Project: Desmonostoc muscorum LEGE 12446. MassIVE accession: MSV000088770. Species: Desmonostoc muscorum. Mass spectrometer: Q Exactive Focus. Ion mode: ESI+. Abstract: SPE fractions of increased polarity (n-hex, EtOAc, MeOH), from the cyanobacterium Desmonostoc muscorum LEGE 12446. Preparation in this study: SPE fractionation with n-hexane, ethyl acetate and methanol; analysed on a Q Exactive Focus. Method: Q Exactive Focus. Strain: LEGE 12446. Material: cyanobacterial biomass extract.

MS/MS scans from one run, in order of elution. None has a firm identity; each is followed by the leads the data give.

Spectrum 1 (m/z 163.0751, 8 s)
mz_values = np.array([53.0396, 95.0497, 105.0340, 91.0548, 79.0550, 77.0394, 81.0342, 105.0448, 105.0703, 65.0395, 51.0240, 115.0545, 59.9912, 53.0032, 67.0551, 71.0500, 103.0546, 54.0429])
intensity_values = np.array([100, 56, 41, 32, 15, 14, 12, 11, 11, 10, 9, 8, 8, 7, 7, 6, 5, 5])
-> Likely formula C10H10O2 ([M+H]+, ion C10H11O2+). Confidence 0.73.
Fragment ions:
- 115.0545 C9H7+ (CH4O2 lost)
- 105.0703 C8H9+ (C2H2O2 lost)
- 105.0340 C7H5O+ (C3H6O lost)
- 103.0546 C8H7+ (C2H4O2 lost)
- 95.0497 C6H7O+ (C4H4O lost)
- 91.0548 C7H7+ (C3H4O2 lost)
- 81.0342 C5H5O+ (C5H6O lost)
- 79.0550 C6H7+ (C4H4O2 lost)
- 77.0394 C6H5+ (C4H6O2 lost)
- 71.0500 C4H7O+ (C6H4O lost)
- 67.0551 C5H7+ (C5H4O2 lost)
- 65.0395 C5H5+ (C5H6O2 lost)
- 53.0396 C4H5+ (C6H6O2 lost)
- 53.0032 C3HO+ (C7H10O lost)
- 51.0240 C4H3+ (C6H8O2 lost)
Ranked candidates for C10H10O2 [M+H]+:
- Allyl benzoate, C=CCOC(=O)c1ccccc1 8%
- 2-(oxiran-2-yl)-1-phenylethanone, O=C(CC1CO1)c1ccccc1 6%
- not listed 86%

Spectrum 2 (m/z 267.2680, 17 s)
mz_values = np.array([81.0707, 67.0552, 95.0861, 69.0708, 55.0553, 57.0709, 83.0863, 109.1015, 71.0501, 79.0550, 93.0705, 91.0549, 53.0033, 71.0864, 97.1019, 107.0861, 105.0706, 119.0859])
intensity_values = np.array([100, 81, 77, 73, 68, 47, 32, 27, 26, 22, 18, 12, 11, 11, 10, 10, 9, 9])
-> A weak lead: FOH 18:2, C18H34O, [M+H]+. Confidence 0.50.
Fragment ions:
- 109.1015 C8H13+ (C10H22O lost)
- 107.0861 C8H11+ (C10H24O lost)
- 97.1019 C7H13+ (C11H22O lost)
- 95.0861 C7H11+ (C11H24O lost)
- 93.0705 C7H9+ (C11H26O lost)
- 83.0863 C6H11+ (C12H24O lost)
- 81.0707 C6H9+ (C12H26O lost)
- 79.0550 C6H7+ (C12H28O lost)
- 71.0864 C5H11+ (C13H24O lost)
- 71.0501 C4H7O+ (C14H28 lost)
- 69.0708 C5H9+ (C13H26O lost)
- 67.0552 C5H7+
- 57.0709 C4H9+
- 55.0553 C4H7+

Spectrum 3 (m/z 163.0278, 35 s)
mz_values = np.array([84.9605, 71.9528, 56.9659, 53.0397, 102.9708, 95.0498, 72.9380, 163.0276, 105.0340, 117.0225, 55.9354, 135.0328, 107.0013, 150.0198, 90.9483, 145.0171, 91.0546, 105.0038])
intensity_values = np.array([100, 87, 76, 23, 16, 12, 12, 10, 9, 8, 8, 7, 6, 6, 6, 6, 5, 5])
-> Reads as calcium adduct ion (CaC5H10NONa+). Confidence 0.61.

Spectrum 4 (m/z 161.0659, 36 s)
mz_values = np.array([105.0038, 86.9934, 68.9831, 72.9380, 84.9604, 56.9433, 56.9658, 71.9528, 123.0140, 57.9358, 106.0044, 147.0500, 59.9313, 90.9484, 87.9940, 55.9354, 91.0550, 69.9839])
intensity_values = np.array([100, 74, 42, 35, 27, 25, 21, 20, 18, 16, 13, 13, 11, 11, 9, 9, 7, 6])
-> Losses from the precursor: C4H8 to 105.0038. Formula: undetermined. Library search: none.

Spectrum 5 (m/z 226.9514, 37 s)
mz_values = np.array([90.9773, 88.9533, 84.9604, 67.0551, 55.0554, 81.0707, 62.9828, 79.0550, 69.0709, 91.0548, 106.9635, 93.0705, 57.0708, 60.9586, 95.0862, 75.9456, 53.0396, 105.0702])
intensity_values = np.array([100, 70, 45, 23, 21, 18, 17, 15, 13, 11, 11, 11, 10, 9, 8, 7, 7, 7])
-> Formula: undetermined. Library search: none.

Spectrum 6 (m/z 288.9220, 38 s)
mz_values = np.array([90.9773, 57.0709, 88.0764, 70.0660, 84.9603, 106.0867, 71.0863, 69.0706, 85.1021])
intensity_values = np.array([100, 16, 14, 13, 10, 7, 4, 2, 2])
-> Reads as inorganic or metal-containing ion. Confidence 0.80.

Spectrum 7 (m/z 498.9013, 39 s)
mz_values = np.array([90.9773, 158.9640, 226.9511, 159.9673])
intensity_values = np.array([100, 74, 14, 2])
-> Reads as salt cluster ion (C7H3O10F6Na6+). Confidence 0.96.

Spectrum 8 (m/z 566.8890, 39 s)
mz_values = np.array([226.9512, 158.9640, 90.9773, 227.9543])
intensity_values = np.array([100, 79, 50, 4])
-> Reads as inorganic or metal-containing ion. Confidence 0.80.

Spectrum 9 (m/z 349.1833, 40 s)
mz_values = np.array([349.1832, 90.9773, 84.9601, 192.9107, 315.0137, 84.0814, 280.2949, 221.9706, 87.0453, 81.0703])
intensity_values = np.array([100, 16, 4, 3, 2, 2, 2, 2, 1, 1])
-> By mass alone: 84.0814 C5H10N+, 81.0703 C6H9+. Formula: undetermined. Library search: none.

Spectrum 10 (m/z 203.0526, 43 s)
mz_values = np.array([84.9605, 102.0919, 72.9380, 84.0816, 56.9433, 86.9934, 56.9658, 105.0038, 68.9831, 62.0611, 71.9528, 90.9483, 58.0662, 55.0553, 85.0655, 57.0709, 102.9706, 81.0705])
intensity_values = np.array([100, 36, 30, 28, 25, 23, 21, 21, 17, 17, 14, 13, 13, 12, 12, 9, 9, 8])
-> Formula: undetermined. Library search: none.

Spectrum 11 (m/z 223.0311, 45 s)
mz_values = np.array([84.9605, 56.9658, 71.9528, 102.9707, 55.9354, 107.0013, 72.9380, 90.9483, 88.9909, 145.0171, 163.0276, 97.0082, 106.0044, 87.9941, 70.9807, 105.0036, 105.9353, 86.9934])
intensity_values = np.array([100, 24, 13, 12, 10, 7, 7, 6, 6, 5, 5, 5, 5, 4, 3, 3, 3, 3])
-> Reads as inorganic or metal-containing ion. Confidence 0.80.

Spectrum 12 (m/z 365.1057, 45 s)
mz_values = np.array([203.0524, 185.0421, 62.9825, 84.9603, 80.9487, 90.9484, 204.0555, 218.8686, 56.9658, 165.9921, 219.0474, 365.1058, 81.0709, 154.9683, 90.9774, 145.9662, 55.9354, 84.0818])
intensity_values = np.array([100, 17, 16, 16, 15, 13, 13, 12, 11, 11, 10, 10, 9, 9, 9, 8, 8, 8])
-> Tentative composition C12H22NaO11+.

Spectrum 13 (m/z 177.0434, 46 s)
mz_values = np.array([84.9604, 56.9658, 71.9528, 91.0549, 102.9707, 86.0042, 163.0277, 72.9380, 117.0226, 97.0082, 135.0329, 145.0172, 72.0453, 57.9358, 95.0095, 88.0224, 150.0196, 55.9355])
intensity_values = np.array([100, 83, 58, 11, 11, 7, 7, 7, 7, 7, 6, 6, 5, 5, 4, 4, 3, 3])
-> Reads as calcium adduct ion (CaC6H12NONa+). Confidence 0.78.

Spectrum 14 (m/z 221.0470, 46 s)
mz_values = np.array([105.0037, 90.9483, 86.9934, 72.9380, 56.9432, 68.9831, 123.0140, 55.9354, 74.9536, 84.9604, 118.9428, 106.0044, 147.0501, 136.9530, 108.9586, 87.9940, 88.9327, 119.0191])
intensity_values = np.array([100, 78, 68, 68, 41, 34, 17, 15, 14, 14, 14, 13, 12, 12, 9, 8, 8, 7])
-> Reads as inorganic or metal-containing ion. Confidence 0.80.

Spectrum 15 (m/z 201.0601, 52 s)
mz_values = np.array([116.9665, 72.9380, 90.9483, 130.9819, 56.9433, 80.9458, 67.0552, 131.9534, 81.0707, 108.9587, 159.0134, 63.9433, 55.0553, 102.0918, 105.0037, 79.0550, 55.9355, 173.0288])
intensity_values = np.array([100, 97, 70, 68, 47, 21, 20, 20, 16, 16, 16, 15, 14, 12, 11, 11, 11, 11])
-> Losses from the precursor: C2H4 to 173.0288, C3H6 to 159.0134. By mass alone: 81.0707 C6H9+, 79.0550 C6H7+, 67.0552 C5H7+. Formula: undetermined. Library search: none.

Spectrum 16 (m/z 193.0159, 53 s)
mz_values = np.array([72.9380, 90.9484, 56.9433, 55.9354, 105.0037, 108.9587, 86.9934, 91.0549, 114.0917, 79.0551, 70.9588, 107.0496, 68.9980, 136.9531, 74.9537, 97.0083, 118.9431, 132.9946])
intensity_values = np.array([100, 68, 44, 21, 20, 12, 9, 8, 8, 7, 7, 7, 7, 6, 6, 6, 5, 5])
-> Reads as inorganic or metal-containing ion. Confidence 0.80.

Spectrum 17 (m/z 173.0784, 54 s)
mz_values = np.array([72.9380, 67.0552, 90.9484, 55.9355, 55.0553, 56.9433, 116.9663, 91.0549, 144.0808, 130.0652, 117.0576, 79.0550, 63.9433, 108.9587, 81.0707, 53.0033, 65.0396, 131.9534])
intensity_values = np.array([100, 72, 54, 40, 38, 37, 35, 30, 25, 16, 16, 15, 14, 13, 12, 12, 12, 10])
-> Likely formula C6H14O4 ([M+Na]+, ion C6H14NaO4+). Much of the strong signal is not assigned to this ion.

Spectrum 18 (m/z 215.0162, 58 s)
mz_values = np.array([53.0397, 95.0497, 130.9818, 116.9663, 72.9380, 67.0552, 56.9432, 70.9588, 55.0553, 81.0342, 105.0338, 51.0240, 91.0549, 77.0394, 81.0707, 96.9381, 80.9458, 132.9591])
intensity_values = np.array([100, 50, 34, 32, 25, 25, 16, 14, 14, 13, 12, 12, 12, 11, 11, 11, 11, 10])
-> By mass alone: 77.0394 C6H5+. Formula: undetermined. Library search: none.

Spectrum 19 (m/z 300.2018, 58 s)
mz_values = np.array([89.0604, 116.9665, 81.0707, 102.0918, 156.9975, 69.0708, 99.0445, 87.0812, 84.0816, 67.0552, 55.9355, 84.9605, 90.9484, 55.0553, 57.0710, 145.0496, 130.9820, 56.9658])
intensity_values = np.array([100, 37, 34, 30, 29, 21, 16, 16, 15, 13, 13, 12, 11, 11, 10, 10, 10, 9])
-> Tentative composition C12H30NO7+. This spectrum alone may not be enough to confirm it. Confidence 0.77.
Fragment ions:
- 145.0496 C6H9O4+ (C6H21NO3 lost)
- 99.0445 C5H7O2+
- 89.0604 C4H9O2+
- 87.0812 C5H11O+
- 81.0707 C6H9+
- 69.0708 C5H9+
- 67.0552 C5H7+
- 57.0710 C4H9+
- 55.0553 C4H7+

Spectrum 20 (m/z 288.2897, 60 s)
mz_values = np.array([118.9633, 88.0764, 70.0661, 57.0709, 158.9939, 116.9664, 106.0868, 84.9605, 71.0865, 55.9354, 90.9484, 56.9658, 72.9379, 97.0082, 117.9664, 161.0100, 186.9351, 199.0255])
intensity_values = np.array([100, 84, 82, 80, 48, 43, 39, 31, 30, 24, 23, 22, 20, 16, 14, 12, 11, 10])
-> The ion is C17H38NO2+. Much of the strong signal is not assigned to this ion.

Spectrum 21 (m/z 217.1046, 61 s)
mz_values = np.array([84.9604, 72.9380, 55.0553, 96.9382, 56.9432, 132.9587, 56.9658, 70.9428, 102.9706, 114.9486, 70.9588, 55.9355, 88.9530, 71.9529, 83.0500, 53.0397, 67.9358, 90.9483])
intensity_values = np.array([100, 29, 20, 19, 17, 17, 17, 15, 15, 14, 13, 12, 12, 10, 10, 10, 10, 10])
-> Formula: undetermined. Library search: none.

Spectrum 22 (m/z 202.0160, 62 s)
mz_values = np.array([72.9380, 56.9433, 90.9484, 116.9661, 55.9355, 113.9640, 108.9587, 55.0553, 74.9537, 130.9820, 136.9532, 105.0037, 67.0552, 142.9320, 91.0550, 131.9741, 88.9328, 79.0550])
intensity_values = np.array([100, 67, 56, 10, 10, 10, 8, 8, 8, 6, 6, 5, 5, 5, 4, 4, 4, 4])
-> Reads as inorganic or metal-containing ion. Confidence 0.80.

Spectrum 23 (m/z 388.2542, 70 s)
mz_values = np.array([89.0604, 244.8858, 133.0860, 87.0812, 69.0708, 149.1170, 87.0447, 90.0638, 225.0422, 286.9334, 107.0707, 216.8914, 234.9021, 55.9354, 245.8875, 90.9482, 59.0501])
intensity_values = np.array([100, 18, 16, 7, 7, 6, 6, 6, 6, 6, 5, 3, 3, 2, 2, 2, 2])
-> Likely Octaethylene glycol, OCCOCCOCCOCCOCCOCCOCCOCCO (C16H34O9, [M+NH4]+). Class: Organooxygen compounds. Confidence 0.82.
Fragment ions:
- 133.0860 C6H13O3+ (*CCOCCOCCO)
- 107.0707 C4H11O3+ (*OCCOCCO)
- 89.0604 C4H9O2+ (*CCOCCO)
- 87.0812 C5H11O+
- 87.0447 C4H7O2+
- 69.0708 C5H9+
Ranked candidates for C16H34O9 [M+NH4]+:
- Octaethylene glycol, OCCOCCOCCOCCOCCOCCOCCOCCO 82%
- not listed 18%

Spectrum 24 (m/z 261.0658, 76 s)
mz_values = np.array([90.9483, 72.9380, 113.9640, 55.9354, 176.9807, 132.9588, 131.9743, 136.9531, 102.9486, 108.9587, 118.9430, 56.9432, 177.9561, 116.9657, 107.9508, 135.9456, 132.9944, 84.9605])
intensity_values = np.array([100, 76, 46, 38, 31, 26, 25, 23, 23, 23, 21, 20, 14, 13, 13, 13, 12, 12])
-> Reads as inorganic or metal-containing ion. Confidence 0.80.

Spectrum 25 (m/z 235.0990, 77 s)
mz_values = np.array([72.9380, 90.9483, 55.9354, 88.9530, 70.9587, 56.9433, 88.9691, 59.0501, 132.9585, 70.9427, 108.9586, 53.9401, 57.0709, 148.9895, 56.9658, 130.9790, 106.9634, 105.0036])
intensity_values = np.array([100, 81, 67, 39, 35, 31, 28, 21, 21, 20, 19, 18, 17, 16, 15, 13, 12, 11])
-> Reads as iron adduct ion (FeC9H23O3+). Confidence 0.78.
